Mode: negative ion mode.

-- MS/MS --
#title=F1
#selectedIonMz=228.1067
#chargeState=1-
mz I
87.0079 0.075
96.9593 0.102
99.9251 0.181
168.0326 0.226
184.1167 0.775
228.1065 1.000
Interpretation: Precursor loses CO2 to 184.1167. Composition C10H15N2O4-; not identified further. What was isolated is the M+1 isotope of that ion. RT 1.4 min. CE 57.

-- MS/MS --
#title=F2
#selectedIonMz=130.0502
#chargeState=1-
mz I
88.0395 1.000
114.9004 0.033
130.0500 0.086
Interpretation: Precursor loses C2H2O to 88.0395. Composition C5H8NO3-; not identified further. This scan alone may not settle the call. Estimated probability 0.98. RT 1.4 min. CE 57.
Chance of each structure for C5H9NO3 [M-H]-: N-acetylalanine, CC(=O)NC(C)C(=O)O (27%); N-Acetyl-beta-alanine, CC(=O)NCCC(=O)O (5%); something else (68%)

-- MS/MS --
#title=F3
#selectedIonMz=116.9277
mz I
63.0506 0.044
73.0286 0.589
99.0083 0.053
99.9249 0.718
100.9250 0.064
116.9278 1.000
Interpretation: No annotation. The spectrum may be mixed. RT 1.4 min. CE 57.

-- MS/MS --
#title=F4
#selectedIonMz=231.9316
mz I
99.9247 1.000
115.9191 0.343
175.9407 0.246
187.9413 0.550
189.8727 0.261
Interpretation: Likely inorganic or metal-containing ion. Estimated probability 0.65. RT 1.5 min. CE 57.

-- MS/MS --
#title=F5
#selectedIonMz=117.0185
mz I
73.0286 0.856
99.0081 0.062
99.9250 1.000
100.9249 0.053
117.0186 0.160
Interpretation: Precursor loses CO2 to 73.0286. [M-H]- of C4H6O4, probably Succinic acid, O=C(O)CCC(=O)O. RT 1.4 min. CE 57.

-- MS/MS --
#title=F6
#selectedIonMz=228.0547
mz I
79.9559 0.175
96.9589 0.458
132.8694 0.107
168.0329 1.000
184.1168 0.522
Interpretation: Precursor loses C2H4O2 to 168.0329. Likely formula C4H11NO4S ([M+CH3COO]-, ion C6H14NO6S-). Estimated probability 0.70. The spectrum may be mixed. RT 1.5 min. CE 57.
Chance of each structure for C4H11NO4S [M+CH3COO]-: [2-(dimethylamino)ethoxy]sulfonic acid, CN(C)CCOS(=O)(=O)O (9%); (2-amino-2-methylpropyl) hydrogen sulfate, CC(C)(N)COS(=O)(=O)O (4%); 2-(ethylamino)ethyl hydrogen sulfate, CCNCCOS(=O)(=O)O (3%); something else (84%)

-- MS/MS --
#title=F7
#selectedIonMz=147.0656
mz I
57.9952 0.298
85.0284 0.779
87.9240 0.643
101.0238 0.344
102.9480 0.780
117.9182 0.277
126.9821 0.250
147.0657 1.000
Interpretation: Precursor loses C2H6O to 101.0238. Best ion formula, uncertain: C6H11O4-. RT 1.5 min. CE 57.

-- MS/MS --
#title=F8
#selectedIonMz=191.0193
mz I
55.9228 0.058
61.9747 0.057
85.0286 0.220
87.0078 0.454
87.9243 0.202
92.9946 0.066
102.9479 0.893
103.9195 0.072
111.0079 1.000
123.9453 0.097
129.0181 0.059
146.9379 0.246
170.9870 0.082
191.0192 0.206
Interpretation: [M-H]- of C6H8O7, probably Citric acid, O=C(O)CC(O)(CC(=O)O)C(=O)O. Estimated probability 0.87. The spectrum may be mixed. RT 1.4 min. CE 57.
Chance of each structure for C6H8O7 [M-H]-: Citric acid, O=C(O)CC(O)(CC(=O)O)C(=O)O (87%); something else (13%)

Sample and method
Mass spectrometer: Thermo Q Exactive HF hybrid Orbitrap
Run details: run type: pooled QC; chromatography: HILIC; ACQUITY UPLC BEH Amide (150 x 2.1mm,1.7um); material: Media; factor: Pool; sample source: bacterial growth media
Project: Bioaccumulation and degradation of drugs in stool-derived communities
